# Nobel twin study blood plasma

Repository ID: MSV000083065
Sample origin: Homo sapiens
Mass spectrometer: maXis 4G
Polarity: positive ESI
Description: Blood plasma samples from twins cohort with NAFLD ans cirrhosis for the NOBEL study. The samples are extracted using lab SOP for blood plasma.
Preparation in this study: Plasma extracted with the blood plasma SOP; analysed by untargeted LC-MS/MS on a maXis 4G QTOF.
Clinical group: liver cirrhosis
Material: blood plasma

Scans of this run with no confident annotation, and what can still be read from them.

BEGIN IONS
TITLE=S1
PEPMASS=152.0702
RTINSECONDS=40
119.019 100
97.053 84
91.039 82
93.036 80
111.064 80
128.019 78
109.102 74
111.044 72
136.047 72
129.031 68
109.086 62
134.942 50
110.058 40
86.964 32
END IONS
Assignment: Low-mass fragments fit 111.044 C6H7O2+.

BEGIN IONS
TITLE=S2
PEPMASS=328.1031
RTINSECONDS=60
152.070 100 C8H10NO2+ loss of C6H8O6
310.131 24
153.073 12
113.022 7 C5H5O3+
264.124 6
141.019 5
110.060 5 C6H8NO+
120.083 4
292.113 4
166.085 4 C9H12NO2+ loss of C5H6O6
150.056 4
END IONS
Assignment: [M+H]+ of C14H17NO8; a weak lead is Acetaminophen glucuronide, CC(=O)Nc1ccc(OC2OC(C(=O)O)C(O)C(O)C2O)cc1 or something close to it. This scan alone may not settle the call. Confidence 0.52.
Possible structures for C14H17NO8 [M+H]+ (probability): Acetaminophen glucuronide, CC(=O)Nc1ccc(OC2OC(C(=O)O)C(O)C(O)C2O)cc1 (0.32); none of these (0.68)

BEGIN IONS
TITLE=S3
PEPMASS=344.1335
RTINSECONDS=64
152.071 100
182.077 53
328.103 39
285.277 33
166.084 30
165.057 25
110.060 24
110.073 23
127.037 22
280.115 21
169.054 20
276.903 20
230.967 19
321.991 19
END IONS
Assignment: Ion formula probably C15H22NO8+. This scan alone may not settle the call.

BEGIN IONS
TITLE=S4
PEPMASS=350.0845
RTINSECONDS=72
350.085 100 precursor
174.054 67 C10H8NO2+ loss of C4H9NaO6
233.011 7
271.991 6
269.059 5
120.088 5
181.013 5 C8H5O5+ loss of C6H12NNaO3
283.088 4
163.003 4
235.023 4 C11H7O6+ loss of C3H10NNaO2
274.016 4
299.974 4
275.151 4
195.147 4
END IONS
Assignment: [M+Na]+ of C14H17NO8; a weak lead is Acetaminophen glucuronide, CC(=O)Nc1ccc(OC2OC(C(=O)O)C(O)C(O)C2O)cc1 or something close to it. Confidence 0.58.
Possible structures for C14H17NO8 [M+Na]+ (probability): Acetaminophen glucuronide, CC(=O)Nc1ccc(OC2OC(C(=O)O)C(O)C(O)C2O)cc1 (0.58); none of these (0.42)

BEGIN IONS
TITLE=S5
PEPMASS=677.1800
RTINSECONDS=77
350.086 100 C16H16NO8+
174.051 54 C8H9NNaO2+
351.090 35
352.095 17
306.030 13
279.921 12
335.044 12
199.019 12 C3H7N2O8+
175.056 11
553.112 11
261.946 10
507.483 9
152.073 9
250.935 9
END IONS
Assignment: [2M+Na]+ of C14H17NO8; a weak lead is Acetaminophen glucuronide, CC(=O)Nc1ccc(OC2OC(C(=O)O)C(O)C(O)C2O)cc1 or something close to it. Another ion of the same compound would help confirm this. Confidence 0.69.

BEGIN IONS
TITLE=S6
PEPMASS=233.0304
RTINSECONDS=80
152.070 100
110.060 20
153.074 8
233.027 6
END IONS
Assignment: [M+H]+ of C8H9NO5S, probably Paracetamol sulfate, CC(=O)Nc1ccc(OS(=O)(=O)O)cc1. What was isolated is the M+1 isotope of that ion. Confidence 0.81.

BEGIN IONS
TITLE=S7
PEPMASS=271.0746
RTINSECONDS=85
140.016 100 C6H6NOS+ loss of C5H9NO3
182.028 67
271.074 53 precursor
208.043 45 C10H10NO2S+ loss of CH5NO2
141.018 16
254.047 13 C11H12NO4S+ loss of NH3
166.032 11 C8H8NOS+ loss of C3H7NO3
142.012 11
225.067 9
183.030 8
253.127 6
133.085 6
207.126 5
148.113 5
END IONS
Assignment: Ion C11H15N2O4S+, likely [M+H]+ of C11H14N2O4S; structure open. This scan alone may not settle the call. Confidence 0.72.
Possible structures for C11H14N2O4S [M+H]+ (probability): 3-(Cystein-S-yl)paracetamol, CC(=O)Nc1ccc(O)c(SCC(N)C(=O)O)c1 (0.20); CC(=O)Nc1ccc(SCC(N)C(=O)O)cc1O (in silico) (0.07); CC(=O)Nc1ccc(O)cc1SCC(N)C(=O)O (0.03); none of these (0.70)

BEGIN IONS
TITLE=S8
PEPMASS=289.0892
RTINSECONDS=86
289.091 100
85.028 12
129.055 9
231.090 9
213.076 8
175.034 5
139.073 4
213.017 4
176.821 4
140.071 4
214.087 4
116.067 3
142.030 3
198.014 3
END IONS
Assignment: Low-mass fragments fit 129.055 C6H9O3+, 85.028 C4H5O2+.

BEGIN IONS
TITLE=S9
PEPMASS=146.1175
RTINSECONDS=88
100.111 100 C6H14N+ loss of CH2O2
146.118 71 precursor
118.062 17
116.838 5
END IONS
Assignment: The ion is C7H16NO2+. This scan alone may not settle the call. Confidence 0.98.

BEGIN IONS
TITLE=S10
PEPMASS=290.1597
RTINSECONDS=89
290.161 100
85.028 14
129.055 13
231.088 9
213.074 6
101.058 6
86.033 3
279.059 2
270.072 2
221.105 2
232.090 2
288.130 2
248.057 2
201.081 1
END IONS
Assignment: Ion formula probably C13H24NO6+. This scan alone may not settle the call.

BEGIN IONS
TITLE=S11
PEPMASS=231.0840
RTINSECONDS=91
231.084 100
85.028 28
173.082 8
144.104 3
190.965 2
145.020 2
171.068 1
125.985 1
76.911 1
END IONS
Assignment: No annotation.

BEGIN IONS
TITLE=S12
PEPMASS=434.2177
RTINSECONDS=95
434.217 100 precursor
258.185 63 C17H24NO+ loss of C6H8O6
259.188 12
199.112 10 C14H15O+
201.127 8 C14H17O+
157.063 6
133.066 4
188.068 3
205.100 3 C16H13+
END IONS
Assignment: Ion C23H32NO7+, likely [M+H]+ of C23H31NO7; structure open. This scan alone may not settle the call. Confidence 0.72.
Possible structures for C23H31NO7 [M+H]+ (probability): dextrorphan O-glucuronide, CN1CCC23CCCCC2C1Cc1ccc(OC2OC(C(=O)O)C(O)C(O)C2O)cc13 (0.26); none of these (0.74)

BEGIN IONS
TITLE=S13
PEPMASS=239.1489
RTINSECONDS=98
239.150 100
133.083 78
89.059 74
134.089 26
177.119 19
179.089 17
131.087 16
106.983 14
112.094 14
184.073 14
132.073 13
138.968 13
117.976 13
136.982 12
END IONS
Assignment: Low-mass fragments fit 89.059 C4H9O2+. Often a marker: 89.059 (polyethylene glycol unit); isomers are possible.

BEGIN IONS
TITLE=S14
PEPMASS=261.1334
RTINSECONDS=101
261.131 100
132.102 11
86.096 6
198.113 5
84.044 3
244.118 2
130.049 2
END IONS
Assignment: Low-mass fragments fit 132.102 C6H14NO2+, 86.096 C5H12N+, 84.044 C4H6NO+. Often a marker: 86.096 (leucine or isoleucine immonium), 84.044 (glutamate or glutamine fragment); isomers are possible.

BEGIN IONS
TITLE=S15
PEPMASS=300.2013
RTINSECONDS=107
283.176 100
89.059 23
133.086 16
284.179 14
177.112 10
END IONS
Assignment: Ion formula probably C12H30NO7+. Another ion of the same compound would help confirm this.
